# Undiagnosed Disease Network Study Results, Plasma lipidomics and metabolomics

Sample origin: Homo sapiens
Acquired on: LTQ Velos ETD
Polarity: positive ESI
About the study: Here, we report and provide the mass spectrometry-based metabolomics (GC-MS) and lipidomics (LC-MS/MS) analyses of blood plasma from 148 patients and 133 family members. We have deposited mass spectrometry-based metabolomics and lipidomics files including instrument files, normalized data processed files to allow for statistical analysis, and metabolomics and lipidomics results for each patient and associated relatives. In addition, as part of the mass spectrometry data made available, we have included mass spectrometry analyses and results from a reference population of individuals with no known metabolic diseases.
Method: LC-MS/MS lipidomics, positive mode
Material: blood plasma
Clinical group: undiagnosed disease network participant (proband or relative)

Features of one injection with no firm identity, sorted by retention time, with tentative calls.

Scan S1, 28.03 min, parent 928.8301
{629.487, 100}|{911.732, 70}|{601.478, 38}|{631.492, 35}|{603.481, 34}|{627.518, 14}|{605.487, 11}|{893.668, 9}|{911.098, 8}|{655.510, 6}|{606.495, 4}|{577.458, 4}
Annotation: The ion is C59H110NO6+. This scan alone may not settle the call. Much of the strong signal is not assigned to this ion.

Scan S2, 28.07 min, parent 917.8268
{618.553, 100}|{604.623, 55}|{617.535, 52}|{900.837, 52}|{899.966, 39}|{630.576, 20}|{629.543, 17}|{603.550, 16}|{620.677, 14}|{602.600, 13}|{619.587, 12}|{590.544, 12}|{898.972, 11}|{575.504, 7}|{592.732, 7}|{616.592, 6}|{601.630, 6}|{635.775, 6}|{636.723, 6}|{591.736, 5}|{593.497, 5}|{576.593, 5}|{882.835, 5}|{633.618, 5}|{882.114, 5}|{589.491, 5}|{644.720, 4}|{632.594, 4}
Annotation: Best ion formula, uncertain: C57H109N2O6+. This scan alone may not settle the call.

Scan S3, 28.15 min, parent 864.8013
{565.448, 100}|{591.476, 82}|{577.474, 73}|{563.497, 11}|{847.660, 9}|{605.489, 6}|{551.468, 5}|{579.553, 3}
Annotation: Best ion formula, uncertain: C54H106NO6+. This scan alone may not settle the call. Much of the strong signal is not assigned to this ion.

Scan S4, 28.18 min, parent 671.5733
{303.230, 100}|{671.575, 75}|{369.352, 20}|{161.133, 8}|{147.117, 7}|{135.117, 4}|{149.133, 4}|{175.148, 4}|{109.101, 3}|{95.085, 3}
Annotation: Tentatively the lipid CE 18:2 (C45H76O2, [M+Na]+).

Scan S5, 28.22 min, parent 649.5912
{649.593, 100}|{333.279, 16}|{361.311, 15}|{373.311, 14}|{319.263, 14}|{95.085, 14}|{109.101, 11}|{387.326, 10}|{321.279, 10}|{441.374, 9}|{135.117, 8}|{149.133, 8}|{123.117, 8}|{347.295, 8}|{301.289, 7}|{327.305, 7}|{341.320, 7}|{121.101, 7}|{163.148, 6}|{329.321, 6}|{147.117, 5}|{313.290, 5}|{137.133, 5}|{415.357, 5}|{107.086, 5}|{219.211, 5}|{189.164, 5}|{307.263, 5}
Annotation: Best ion formula, uncertain: C45H77O2+.

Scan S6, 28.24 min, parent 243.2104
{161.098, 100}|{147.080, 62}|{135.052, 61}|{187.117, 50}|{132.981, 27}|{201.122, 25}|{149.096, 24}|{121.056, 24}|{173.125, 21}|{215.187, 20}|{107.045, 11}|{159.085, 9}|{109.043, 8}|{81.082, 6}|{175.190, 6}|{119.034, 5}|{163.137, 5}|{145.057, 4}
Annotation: The ion is C18H27+. This scan alone may not settle the call. Much of the strong signal is not assigned to this ion.

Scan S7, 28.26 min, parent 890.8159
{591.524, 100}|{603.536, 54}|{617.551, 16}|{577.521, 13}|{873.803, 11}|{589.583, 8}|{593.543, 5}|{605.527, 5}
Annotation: The ion is C56H108NO6+. This scan alone may not settle the call.

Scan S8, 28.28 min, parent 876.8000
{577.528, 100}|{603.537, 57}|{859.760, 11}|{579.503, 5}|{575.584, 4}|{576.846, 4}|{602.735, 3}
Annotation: The ion is C55H106NO6+.

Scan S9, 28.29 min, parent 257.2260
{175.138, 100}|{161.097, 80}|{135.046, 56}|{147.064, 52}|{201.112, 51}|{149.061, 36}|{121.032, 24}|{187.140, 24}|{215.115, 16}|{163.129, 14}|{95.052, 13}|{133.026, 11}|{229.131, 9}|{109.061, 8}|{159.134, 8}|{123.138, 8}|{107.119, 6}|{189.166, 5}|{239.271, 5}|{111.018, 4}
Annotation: The ion is C19H29+. This scan alone may not settle the call. Much of the strong signal is not assigned to this ion.

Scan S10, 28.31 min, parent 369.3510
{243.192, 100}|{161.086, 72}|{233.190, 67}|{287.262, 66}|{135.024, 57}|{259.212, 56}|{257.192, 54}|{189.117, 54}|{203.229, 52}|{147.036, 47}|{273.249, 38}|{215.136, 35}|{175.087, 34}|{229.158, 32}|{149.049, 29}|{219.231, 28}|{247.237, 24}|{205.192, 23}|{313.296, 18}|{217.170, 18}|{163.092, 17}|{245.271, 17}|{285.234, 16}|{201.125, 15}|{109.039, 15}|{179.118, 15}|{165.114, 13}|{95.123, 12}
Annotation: Best ion formula, uncertain: C27H45+. This scan alone may not settle the call. Much of the strong signal is not assigned to this ion.

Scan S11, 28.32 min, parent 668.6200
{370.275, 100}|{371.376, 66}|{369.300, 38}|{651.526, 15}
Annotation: Best ion formula, uncertain: C41H82NO5+. This scan alone may not settle the call.

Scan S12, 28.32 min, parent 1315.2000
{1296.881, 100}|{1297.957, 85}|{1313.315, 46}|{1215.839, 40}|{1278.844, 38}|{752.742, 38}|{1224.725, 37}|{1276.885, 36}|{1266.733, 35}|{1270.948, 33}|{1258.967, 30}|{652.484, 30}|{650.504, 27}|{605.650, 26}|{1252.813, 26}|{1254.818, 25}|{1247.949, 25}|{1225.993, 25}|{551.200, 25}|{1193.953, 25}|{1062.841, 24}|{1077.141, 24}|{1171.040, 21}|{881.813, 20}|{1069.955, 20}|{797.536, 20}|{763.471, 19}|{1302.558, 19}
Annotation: The ion is C90H156NO4+. Another ion of the same compound would help confirm this. Much of the strong signal is not assigned to this ion.

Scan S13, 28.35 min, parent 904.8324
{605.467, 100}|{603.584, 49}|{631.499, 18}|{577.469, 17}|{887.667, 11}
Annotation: Best ion formula, uncertain: C57H110NO6+. Much of the strong signal is not assigned to this ion.

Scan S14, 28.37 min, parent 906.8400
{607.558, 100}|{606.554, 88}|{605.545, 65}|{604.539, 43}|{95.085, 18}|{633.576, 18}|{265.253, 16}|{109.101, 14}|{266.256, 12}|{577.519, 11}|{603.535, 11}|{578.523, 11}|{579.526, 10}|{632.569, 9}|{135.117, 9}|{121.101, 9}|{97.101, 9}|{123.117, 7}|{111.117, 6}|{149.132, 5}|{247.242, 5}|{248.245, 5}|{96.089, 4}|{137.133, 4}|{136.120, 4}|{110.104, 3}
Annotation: Best ion formula, uncertain: C57H110NO6+. What was isolated is the M+2 isotope of that ion.

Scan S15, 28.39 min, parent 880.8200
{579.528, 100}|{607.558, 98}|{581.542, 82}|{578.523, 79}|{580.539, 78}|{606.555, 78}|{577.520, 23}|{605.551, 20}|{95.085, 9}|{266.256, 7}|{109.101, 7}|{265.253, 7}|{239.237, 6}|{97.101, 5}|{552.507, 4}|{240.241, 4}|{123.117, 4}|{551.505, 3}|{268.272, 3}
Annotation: Best ion formula, uncertain: C55H108NO6+. What was isolated is the M+2 isotope of that ion.

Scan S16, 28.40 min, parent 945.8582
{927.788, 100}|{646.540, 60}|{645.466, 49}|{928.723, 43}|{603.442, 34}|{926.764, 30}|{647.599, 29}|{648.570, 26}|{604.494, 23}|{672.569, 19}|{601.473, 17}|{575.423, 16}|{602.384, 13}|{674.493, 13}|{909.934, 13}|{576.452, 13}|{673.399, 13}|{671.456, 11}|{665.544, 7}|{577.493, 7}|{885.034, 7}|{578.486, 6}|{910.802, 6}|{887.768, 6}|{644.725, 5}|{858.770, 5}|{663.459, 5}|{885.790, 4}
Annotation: Best ion formula, uncertain: C59H113N2O6+. Another ion of the same compound would help confirm this. Much of the strong signal is not assigned to this ion.

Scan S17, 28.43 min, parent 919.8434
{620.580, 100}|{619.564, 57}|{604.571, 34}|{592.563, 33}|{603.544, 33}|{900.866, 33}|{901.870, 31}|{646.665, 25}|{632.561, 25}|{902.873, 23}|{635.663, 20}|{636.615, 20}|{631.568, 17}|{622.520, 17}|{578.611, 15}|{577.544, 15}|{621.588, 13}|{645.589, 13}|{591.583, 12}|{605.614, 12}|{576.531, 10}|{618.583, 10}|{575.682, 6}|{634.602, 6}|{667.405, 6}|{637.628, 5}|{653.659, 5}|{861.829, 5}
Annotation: The ion is C57H111N2O6+. Another ion of the same compound would help confirm this.

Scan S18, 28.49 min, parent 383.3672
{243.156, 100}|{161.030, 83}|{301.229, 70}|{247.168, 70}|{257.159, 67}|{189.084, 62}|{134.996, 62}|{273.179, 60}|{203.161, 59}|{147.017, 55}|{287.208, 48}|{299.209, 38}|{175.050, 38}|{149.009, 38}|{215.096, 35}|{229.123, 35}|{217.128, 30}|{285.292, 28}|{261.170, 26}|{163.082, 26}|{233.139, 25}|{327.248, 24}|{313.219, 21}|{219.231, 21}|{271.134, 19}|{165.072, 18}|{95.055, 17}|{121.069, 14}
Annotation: The ion is C28H47+. This scan alone may not settle the call. Much of the strong signal is not assigned to this ion.

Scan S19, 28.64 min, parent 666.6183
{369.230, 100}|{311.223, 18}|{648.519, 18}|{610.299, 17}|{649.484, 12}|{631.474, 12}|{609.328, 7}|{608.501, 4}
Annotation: The ion is C45H80NO2+. This scan alone may not settle the call. Much of the strong signal is not assigned to this ion.
